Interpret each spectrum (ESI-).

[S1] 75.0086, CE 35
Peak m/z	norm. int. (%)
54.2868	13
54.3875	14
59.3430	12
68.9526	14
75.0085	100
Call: Composition C2H3O3-; not identified further. Possibly formed in the source. RT = 8.6 min

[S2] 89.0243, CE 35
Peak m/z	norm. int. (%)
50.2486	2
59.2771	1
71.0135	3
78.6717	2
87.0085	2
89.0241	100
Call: Ion C3H5O3-, likely [M-H]- of C3H6O3; structure open. RT = 8.7 min

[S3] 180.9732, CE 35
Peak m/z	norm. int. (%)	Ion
92.9198	9
92.9934	32
112.9853	100	C2F3O2-
136.9833	24	C2HF3NaO2-
152.9695	4
176.8888	4
Call: [M-H+HCOONa]- of C2HF3O2, probably Trifluoroacetic acid, O=C(O)C(F)(F)F. This ion alone may not settle the call. Estimated probability 0.72. The spectrum may be mixed. RT = 8.7 min

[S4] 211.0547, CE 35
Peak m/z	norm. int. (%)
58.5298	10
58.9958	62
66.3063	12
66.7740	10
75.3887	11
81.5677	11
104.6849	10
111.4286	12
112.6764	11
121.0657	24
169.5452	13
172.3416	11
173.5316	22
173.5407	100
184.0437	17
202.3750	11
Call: Ion C9H11N2O2S-, likely [M-H]- of C9H12N2O2S; structure open. Some main peaks are unassigned, so the spectrum may be mixed. RT = 8.6 min

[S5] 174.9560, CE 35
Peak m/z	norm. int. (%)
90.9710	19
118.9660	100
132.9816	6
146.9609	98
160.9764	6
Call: Likely calcium adduct ion: CaC3H3O6-. Estimated probability 0.89. RT = 8.6 min

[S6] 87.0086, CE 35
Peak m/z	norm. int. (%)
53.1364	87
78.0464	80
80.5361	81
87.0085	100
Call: Composition C3H3O3-; not identified further. Possibly formed in the source. Some main peaks are unassigned, so the spectrum may be mixed. RT = 8.6 min

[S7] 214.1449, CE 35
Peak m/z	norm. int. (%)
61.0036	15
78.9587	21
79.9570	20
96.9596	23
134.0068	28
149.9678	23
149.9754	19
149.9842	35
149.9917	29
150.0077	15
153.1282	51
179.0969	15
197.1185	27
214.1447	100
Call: Ion C11H20NO3-, likely [M-H]- of C11H21NO3; structure open. Some main peaks are unassigned, so the spectrum may be mixed. RT = 8.6 min

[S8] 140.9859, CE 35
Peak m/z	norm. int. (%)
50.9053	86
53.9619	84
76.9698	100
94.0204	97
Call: Likely inorganic or metal-containing ion. Estimated probability 0.65. RT = 8.7 min

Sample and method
Source: Homo sapiens
MS platform: Thermo Fusion Tribrid Orbitrap
Preparation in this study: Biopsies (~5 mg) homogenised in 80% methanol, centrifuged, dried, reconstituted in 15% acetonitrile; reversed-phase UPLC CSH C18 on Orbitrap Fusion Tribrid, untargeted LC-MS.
Sample: clinical group: ulcerative colitis; material: colon biopsy; treatment: after FMT-AID; sample source: Biopsy; factor: Post-FMT
Data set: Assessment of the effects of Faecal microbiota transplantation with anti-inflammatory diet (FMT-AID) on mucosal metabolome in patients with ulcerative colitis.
